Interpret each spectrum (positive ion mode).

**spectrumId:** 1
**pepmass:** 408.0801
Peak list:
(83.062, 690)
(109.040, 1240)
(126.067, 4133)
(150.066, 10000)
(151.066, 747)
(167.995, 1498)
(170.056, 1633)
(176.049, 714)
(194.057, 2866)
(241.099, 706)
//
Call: Small ions: 150.066 C7H8N3O+, 126.067 C5H8N3O+, 109.040 C5H5N2O+. Formula: undetermined. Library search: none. It comes off at 194 s.

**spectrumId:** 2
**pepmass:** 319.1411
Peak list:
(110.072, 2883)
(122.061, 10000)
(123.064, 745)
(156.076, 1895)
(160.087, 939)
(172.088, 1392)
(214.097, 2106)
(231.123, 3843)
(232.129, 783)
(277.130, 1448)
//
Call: Likely formula C15H18N4O4 ([M+H]+, ion C15H19N4O4+). Class: Carboxylic acids and derivatives. Confidence 0.88. It comes off at 60 s.
Structure candidates for C15H18N4O4 [M+H]+, most likely first: CC(=O)c1cccn1CCC(=O)NC(Cc1cnc[nH]1)C(=O)O (in silico) (0.17); something else (0.83)
Assigned peaks: 110.072 C5H8N3+; 122.061 C7H8NO+; 160.087 C9H10N3+; 172.088 C10H10N3+; 277.130 C13H17N4O3+ (loss of C2H2O)

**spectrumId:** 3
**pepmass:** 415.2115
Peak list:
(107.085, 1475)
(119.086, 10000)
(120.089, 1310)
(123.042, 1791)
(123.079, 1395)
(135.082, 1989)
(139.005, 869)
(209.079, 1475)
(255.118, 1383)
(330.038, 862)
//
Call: Ion formula probably C22H32NaO6+. A better scan would help confirm this. Confidence 0.81. It comes off at 379 s.
Assigned peaks: 119.086 C9H11+; 123.079 C6H12NaO+; 135.082 C9H11O+; 209.079 C9H14NaO4+

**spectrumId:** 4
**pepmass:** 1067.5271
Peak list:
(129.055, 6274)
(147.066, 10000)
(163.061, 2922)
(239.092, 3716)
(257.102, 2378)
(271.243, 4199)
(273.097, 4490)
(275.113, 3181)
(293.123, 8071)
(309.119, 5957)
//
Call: Likely Capsianoside ii, C=CC(C)(CCC=C(C)CCC=C(C)CCC=C(C)COC1OC(C)C(O)C(OC2OC(COC3OC(C)C(O)C(O)C3O)C(O)C(O)C2O)C1O)OC1OC(CO)C(O)C(O)C1OC1OC(CO)C(O)C(O)C1O or a close isomer (C50H84O25, [M+H-H2O]+). Class: Prenol lipids. Confidence 0.83. It comes off at 299 s.
Structure candidates for C50H84O25 [M+H-H2O]+, most likely first: Capsianoside ii, C=CC(C)(CCC=C(C)CCC=C(C)CCC=C(C)COC1OC(C)C(O)C(OC2OC(COC3OC(C)C(O)C(O)C3O)C(O)C(O)C2O)C1O)OC1OC(CO)C(O)C(O)C1OC1OC(CO)C(O)C(O)C1O (0.83); something else (0.17)
Assigned peaks: 129.055 C6H9O3+; 147.066 C6H11O4+; 163.061 C6H11O5+; 239.092 C12H15O5+; 271.243 C20H31+; 273.097 C12H17O7+; 275.113 C12H19O7+; 309.119 C12H21O9+

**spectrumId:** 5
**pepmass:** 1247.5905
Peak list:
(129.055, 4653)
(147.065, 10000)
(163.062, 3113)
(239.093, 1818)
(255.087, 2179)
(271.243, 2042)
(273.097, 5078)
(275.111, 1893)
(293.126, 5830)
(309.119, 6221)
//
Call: Tentatively C=CC(C)(CCC=C(C)CCC=C(C)CCC=C(C)COC1OC(COC2OC(C)C(O)C(O)C2O)C(OC2OC(C)C(OC3OC(CO)C(O)C(O)C3O)C(O)C2O)C(O)C1O)OC1OC(CO)C(O)C(O)C1OC1OC(CO)C(O)C(O)C1O or a related isomer (C56H94O30, [M+H]+). Class: Prenol lipids. Confidence 0.52. It comes off at 305 s.
Structure candidates for C56H94O30 [M+H]+, most likely first: C=CC(C)(CCC=C(C)CCC=C(C)CCC=C(C)COC1OC(COC2OC(C)C(O)C(O)C2O)C(O)C(OC2OC(C)C(O)C(O)C2O)C1OC1OC(CO)C(O)C(O)C1O)OC1OC(CO)C(O)C(O)C1OC1OC(CO)C(O)C(O)C1O (0.30); C=CC(C)(CCC=C(C)CCC=C(C)CCC=C(C)COC1OC(COC2OC(C)C(O)C(O)C2O)C(OC2OC(C)C(OC3OC(CO)C(O)C(O)C3O)C(O)C2O)C(O)C1O)OC1OC(CO)C(O)C(O)C1OC1OC(CO)C(O)C(O)C1O (0.23); C=CC(C)(CCC=C(C)CCC=C(C)CCC=C(C)COC1OC(COC2OC(C)C(O)C(O)C2O)C(OC2OC(C)C(O)C(O)C2O)C(O)C1O)OC1OC(CO)C(OC2OC(CO)C(O)C(O)C2O)C(O)C1OC1OC(CO)C(O)C(O)C1O (0.06); something else (0.41)
Assigned peaks: 129.055 C6H9O3+; 147.065 C6H11O4+; 163.062 C6H11O5+; 239.093 C12H15O5+; 255.087 C12H15O6+; 271.243 C20H31+; 273.097 C12H17O7+; 309.119 C12H21O9+

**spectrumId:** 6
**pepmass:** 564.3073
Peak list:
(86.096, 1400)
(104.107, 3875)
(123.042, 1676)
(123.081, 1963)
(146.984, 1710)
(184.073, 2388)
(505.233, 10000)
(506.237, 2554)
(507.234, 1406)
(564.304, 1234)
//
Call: Ion formula probably C28H48NNaO7P+. It comes off at 396 s.

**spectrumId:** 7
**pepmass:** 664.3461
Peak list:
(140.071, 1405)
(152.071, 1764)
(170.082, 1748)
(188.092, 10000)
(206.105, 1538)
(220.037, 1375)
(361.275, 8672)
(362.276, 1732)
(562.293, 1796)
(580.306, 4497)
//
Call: Likely formula C31H54NO12P ([M+H]+, ion C31H55NO12P+). Confidence 0.81. It comes off at 398 s.
Structure candidates for C31H54NO12P [M+H]+, most likely first: CCCCCC=CCC=CCC=CCC=CCCCC(=O)OC(CO)COP(=O)(O)OCCNCC1(O)OCC(O)C(O)C1O (in silico) (0.13); CCCCCC=CCC=CCC=CCC=CCCCC(=O)OCC(O)COP(=O)(O)OCCNCC1(O)OCC(O)C(O)C1O (in silico) (0.06); something else (0.81)
Assigned peaks: 140.071 C7H10NO2+; 152.071 C8H10NO2+; 170.082 C8H12NO3+; 188.092 C8H14NO4+; 220.037 C7H11NO5P+; 361.275 C23H37O3+; 562.293 C27H47O10P+•; 580.306 C30H47NO8P+ (loss of CH8O4)

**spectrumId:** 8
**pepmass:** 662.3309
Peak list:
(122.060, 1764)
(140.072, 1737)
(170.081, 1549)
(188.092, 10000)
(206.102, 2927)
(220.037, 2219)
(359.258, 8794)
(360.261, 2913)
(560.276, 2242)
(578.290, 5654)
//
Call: Ion formula probably C31H53NO12P+. Confidence 0.67. It comes off at 382 s.
Structure candidates for C31H52NO12P [M+H]+, most likely first: CCC=CCC=CCC=CCC=CCC=CCCCC(=O)OCC(O)COP(=O)(O)OCCNCC1(O)OCC(O)C(O)C1O (in silico) (0.11); CCC=CCC=CCC=CCC=CCC=CCCCC(=O)OC(CO)COP(=O)(O)OCCNCC1(O)OCC(O)C(O)C1O (in silico) (0.05); something else (0.84)
Assigned peaks: 122.060 C7H8NO+; 140.072 C7H10NO2+; 188.092 C8H14NO4+; 220.037 C7H11NO5P+; 359.258 C23H35O3+; 560.276 C27H45O10P+•; 578.290 C30H45NO8P+ (loss of CH8O4)

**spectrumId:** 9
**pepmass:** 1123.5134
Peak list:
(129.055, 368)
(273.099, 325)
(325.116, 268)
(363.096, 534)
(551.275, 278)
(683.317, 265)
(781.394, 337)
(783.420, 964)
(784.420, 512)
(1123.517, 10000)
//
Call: Ion formula probably C50H84NaO26+. A better scan would help confirm this. It comes off at 289 s.

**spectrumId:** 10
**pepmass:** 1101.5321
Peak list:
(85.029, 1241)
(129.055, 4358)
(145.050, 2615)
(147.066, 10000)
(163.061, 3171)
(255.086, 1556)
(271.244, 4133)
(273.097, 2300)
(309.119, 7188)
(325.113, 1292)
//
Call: Tentatively C=CC(C)(CCC=C(C)CCC=C(C)CCC=C(C)COC1OC(COC2OC(C)C(O)C(O)C2O)C(O)C(O)C1OC1OC(CO)C(O)C(O)C1O)OC1OC(CO)C(OC2OC(CO)C(O)C(O)C2O)C(O)C1O or a related isomer (C50H84O26, [M+H]+). Class: Prenol lipids. Confidence 0.53. It comes off at 289 s.
Structure candidates for C50H84O26 [M+H]+, most likely first: C=CC(C)(CCC=C(C)CCC=C(C)CCC=C(C)COC1OC(COC2OC(C)C(O)C(O)C2O)C(O)C(O)C1OC1OC(CO)C(O)C(O)C1O)OC1OC(CO)C(O)C(O)C1OC1OC(CO)C(O)C(O)C1O (0.20); Capsianoside III, C=CC(C)(CCC=C(C)CCC=C(C)CCC=C(C)COC1OC(CO)C(O)C(O)C1OC1OC(COC2OC(C)C(O)C(O)C2O)C(O)C(O)C1O)OC1OC(CO)C(O)C(O)C1OC1OC(CO)C(O)C(O)C1O (0.17); C=CC(C)(CCC=C(C)CCC=C(C)CCC=C(C)COC1OC(COC2OC(C)C(O)C(O)C2O)C(O)C(O)C1OC1OC(CO)C(O)C(O)C1O)OC1OC(CO)C(OC2OC(CO)C(O)C(O)C2O)C(O)C1O (0.05); C=CC(C)(CCC=C(C)CCC=C(C)C(O)CC=C(C)COC1OC(COC2OC(C)C(O)C(O)C2O)C(OC2OC(C)C(O)C(O)C2O)C(O)C1O)OC1OC(CO)C(O)C(O)C1OC1OC(CO)C(O)C(O)C1O (0.04); something else (0.54)
Assigned peaks: 85.029 C4H5O2+; 129.055 C6H9O3+; 145.050 C6H9O4+; 147.066 C6H11O4+; 163.061 C6H11O5+; 271.244 C20H31+; 309.119 C12H21O9+

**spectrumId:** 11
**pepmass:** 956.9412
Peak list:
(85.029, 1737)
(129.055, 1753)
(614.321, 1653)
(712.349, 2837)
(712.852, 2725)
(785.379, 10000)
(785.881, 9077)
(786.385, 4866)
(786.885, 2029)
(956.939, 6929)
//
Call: Small ions: 129.055 C6H9O3+, 85.029 C4H5O2+. Formula: undetermined. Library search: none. It comes off at 332 s.

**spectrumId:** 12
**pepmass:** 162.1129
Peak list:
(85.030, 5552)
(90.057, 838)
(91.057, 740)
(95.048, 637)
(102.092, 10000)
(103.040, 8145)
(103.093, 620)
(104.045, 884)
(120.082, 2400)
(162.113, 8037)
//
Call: Ion formula C7H16NO3+; adduct and structure open. Class: Organonitrogen compounds. A better scan would help confirm this. Confidence 0.98. It comes off at 22 s.
Assigned peaks: 102.092 C5H12NO+ (loss of C2H4O2); 103.040 C4H7O3+ (loss of C3H9N)

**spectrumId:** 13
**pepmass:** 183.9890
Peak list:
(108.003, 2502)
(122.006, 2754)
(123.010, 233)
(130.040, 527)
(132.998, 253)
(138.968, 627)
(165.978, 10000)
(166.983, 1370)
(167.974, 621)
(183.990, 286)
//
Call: Tentatively 2-hydroxysulfanyl-1,3-benzothiazole, OSc1nc2ccccc2s1 (C7H5NOS2, [M+H]+). Confidence 0.60. It comes off at 264 s.
Structure candidates for C7H5NOS2 [M+H]+, most likely first: 2-hydroxysulfanyl-1,3-benzothiazole, OSc1nc2ccccc2s1 (0.60); something else (0.40)
Assigned peaks: 108.003 C6H4S+•; 122.006 C6H4NS+ (loss of CH2OS); 165.978 C7H4NS2+ (loss of H2O); 183.990 C7H6NOS2+ precursor

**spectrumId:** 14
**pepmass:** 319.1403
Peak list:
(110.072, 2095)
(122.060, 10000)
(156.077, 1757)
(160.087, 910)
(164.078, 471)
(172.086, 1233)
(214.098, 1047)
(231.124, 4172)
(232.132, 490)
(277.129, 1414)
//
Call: Likely formula C15H18N4O4 ([M+H]+, ion C15H19N4O4+). Confidence 0.88. It comes off at 61 s.
Structure candidates for C15H18N4O4 [M+H]+, most likely first: CC(=O)c1cccn1CCC(=O)NC(Cc1cnc[nH]1)C(=O)O (in silico) (0.17); something else (0.83)
Assigned peaks: 110.072 C5H8N3+; 122.060 C7H8NO+; 156.077 C6H10N3O2+; 160.087 C9H10N3+; 214.098 C12H12N3O+

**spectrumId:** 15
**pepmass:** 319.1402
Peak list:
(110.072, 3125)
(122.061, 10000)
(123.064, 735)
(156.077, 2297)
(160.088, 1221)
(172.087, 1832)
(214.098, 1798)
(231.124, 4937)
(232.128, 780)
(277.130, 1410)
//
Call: Likely formula C15H18N4O4 ([M+H]+, ion C15H19N4O4+). Class: Carboxylic acids and derivatives. Confidence 0.89. It comes off at 67 s.
Structure candidates for C15H18N4O4 [M+H]+, most likely first: CC(=O)c1cccn1CCC(=O)NC(Cc1cnc[nH]1)C(=O)O (in silico) (0.17); something else (0.83)
Assigned peaks: 110.072 C5H8N3+; 122.061 C7H8NO+; 156.077 C6H10N3O2+; 160.088 C9H10N3+; 172.087 C10H10N3+; 214.098 C12H12N3O+; 277.130 C13H17N4O3+ (loss of C2H2O)

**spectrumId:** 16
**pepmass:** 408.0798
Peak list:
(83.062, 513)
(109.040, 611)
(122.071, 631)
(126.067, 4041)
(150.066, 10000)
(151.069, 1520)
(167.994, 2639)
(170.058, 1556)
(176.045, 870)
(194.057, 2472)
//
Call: Small ions: 150.066 C7H8N3O+, 126.067 C5H8N3O+, 109.040 C5H5N2O+. Formula: undetermined. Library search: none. It comes off at 197 s.

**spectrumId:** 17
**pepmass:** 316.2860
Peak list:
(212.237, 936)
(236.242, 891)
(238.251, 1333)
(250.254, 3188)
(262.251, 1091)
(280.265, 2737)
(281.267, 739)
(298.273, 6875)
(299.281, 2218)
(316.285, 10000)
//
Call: Ion formula C18H38NO3+; adduct and structure open. A better scan would help confirm this. It comes off at 366 s.

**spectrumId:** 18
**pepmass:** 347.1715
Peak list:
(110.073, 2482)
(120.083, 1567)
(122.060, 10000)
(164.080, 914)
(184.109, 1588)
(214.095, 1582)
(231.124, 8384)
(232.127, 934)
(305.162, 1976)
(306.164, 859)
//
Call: Mass differences fit C2H2O to 305.162. Small ions: 122.060 C7H8NO+. Formula: undetermined. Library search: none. It comes off at 212 s.

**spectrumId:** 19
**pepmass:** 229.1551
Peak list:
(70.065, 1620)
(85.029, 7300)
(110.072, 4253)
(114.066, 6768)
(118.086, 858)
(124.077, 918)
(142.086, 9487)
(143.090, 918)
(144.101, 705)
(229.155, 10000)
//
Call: Likely formula C11H20N2O3 ([M+H]+, ion C11H21N2O3+). Class: Carboxylic acids and derivatives. Confidence 0.80. It comes off at 22 s.
Assigned peaks: 70.065 C4H8N+; 85.029 C4H5O2+; 118.086 C5H12NO2+; 124.077 C7H10NO+; 142.086 C7H12NO2+ (loss of C4H9NO); 229.155 C11H21N2O3+ precursor

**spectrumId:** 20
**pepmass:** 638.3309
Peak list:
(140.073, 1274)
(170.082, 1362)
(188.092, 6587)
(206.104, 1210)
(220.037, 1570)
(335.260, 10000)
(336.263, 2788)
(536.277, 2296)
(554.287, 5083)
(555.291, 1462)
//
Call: Tentatively Hexosyl LPE 18:3, CCC=CCC=CCC=CCCCCCCCC(=O)OC(CO)COP(=O)(O)OCCNC1OC(CO)C(O)C(O)C1O or a related isomer (C29H52NO12P, [M+H]+). Class: Glycerophospholipids. Confidence 0.55. It comes off at 383 s.
Structure candidates for C29H52NO12P [M+H]+, most likely first: Hexosyl LPE 18:3, CCC=CCC=CCC=CCCCCCCCC(=O)OC(CO)COP(=O)(O)OCCNC1OC(CO)C(O)C(O)C1O (0.19); CCC=CCC=CCC=CCCCCCCCC(=O)OCC(O)COP(=O)(O)OCCNCC1(O)OCC(O)C(O)C1O (in silico) (0.07); CCC=CCC=CCC=CCCCCCCCC(=O)OC(CO)COP(=O)(O)OCCNCC1(O)OCC(O)C(O)C1O (in silico) (0.04); something else (0.70)
Assigned peaks: 170.082 C8H12NO3+; 188.092 C8H14NO4+; 220.037 C7H11NO5P+; 335.260 C21H35O3+; 536.277 C25H45O10P+•

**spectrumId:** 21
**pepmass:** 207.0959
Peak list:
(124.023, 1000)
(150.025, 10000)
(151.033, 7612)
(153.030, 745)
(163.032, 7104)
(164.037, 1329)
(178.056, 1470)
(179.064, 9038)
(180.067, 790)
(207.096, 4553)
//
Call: Tentatively N,N-diethyl-1,3-benzothiazol-2-amine, CCN(CC)c1nc2ccccc2s1 (C11H14N2S, [M+H]+). Class: Benzothiazoles. Confidence 0.66. It comes off at 271 s.
Structure candidates for C11H14N2S [M+H]+, most likely first: N,N-diethyl-1,3-benzothiazol-2-amine, CCN(CC)c1nc2ccccc2s1 (0.66); something else (0.34)
Assigned peaks: 150.025 C7H6N2S+•; 151.033 C7H7N2S+ (loss of C4H8); 163.032 C8H7N2S+ (loss of C3H8); 178.056 C9H10N2S+•; 179.064 C9H11N2S+ (loss of C2H4); 207.096 C11H15N2S+ precursor

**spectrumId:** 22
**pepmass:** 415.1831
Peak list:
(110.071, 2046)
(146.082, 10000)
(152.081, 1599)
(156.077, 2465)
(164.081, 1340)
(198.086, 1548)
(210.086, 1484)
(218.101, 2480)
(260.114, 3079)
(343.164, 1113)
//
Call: Ion formula probably C16H31O12+. A better scan would help confirm this. Some main peaks are unassigned, so the spectrum may be mixed. It comes off at 28 s.

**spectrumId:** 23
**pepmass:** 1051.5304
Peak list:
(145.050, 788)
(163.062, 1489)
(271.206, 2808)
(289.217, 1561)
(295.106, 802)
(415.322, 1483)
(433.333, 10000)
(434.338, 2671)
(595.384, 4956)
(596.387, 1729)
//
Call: Tentatively Gitonin, CC1CCC2(OC1)OC1CC3C4CCC5CC(OC6OC(CO)C(OC7OC(CO)C(O)C(OC8OCC(O)C(O)C8O)C7OC7OC(CO)C(O)C(O)C7O)C(O)C6O)C(O)CC5(C)C4CCC3(C)C1C2C or a related isomer (C50H82O23, [M+H]+). It comes off at 355 s.

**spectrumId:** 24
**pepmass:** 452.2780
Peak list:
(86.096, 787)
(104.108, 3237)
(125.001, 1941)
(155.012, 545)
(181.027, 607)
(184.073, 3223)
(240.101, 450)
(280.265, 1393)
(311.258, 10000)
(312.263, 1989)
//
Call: Ion formula C21H43NO7P+; adduct and structure open. It comes off at 395 s.

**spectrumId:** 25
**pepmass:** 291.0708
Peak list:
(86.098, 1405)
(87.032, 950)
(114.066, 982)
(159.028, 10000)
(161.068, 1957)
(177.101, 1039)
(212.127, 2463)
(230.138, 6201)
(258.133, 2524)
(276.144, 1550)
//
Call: [M+Na]+ of C10H12N4O5, probably Inosine, O=c1nc[nH]c2c1ncn2C1OC(CO)C(O)C1O. Some main peaks are unassigned, so the spectrum may be mixed. It comes off at 24 s.

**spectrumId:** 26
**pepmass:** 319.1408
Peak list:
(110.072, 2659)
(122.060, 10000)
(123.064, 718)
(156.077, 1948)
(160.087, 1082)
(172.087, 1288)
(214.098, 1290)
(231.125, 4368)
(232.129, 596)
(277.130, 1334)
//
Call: Likely formula C15H18N4O4 ([M+H]+, ion C15H19N4O4+). Class: Carboxylic acids and derivatives. Confidence 0.90. It comes off at 99 s.
Structure candidates for C15H18N4O4 [M+H]+, most likely first: CC(=O)c1cccn1CCC(=O)NC(Cc1cnc[nH]1)C(=O)O (in silico) (0.17); something else (0.83)
Assigned peaks: 110.072 C5H8N3+; 122.060 C7H8NO+; 156.077 C6H10N3O2+; 160.087 C9H10N3+; 172.087 C10H10N3+; 214.098 C12H12N3O+; 231.125 C12H15N4O+ (loss of C3H4O3); 277.130 C13H17N4O3+ (loss of C2H2O)

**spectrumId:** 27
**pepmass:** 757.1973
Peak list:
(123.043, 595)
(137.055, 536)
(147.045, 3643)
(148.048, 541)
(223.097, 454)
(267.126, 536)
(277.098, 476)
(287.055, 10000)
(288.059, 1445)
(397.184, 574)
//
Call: Ion formula probably C36H37O18+. Class: Flavonoids. Confidence 0.76. It comes off at 280 s.
Assigned peaks: 147.045 C9H7O2+; 223.097 C12H15O4+; 287.055 C15H11O6+

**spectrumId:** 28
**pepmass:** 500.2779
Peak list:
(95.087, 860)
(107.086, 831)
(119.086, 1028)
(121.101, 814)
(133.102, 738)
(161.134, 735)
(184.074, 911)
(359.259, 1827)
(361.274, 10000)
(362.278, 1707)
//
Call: Mass differences fit C2H8NO4P to 359.259. Small ions: 161.134 C12H17+, 133.102 C10H13+, 119.086 C9H11+, 107.086 C8H11+, 95.087 C7H11+. Formula: undetermined. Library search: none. It comes off at 397 s.

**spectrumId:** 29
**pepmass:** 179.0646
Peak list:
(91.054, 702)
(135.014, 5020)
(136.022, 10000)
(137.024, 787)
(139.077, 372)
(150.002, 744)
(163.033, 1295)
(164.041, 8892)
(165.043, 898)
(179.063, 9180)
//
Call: Tentative formulas, best first: C9H11N2S+, score 0.90. Top candidate: [M+H]+ of C9H10N2S. Assuming C9H11N2S+: fragment formulas: 163.033 C8H7N2S+, 136.022 C7H6NS+, 91.054 C7H7+. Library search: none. It comes off at 205 s.

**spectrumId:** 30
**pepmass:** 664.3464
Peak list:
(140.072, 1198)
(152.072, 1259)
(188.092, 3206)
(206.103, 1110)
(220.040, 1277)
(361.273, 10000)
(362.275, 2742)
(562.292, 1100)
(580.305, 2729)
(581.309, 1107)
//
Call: Likely formula C31H54NO12P ([M+H]+, ion C31H55NO12P+). It comes off at 395 s.

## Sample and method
Source given for the study: food metagenome
Instrument: maXis
Preparation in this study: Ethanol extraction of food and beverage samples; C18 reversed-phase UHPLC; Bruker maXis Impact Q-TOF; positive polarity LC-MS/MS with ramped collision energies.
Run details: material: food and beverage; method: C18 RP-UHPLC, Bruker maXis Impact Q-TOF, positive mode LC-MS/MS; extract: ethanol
Study: Global Foodomics dataset 3500
Tags: food
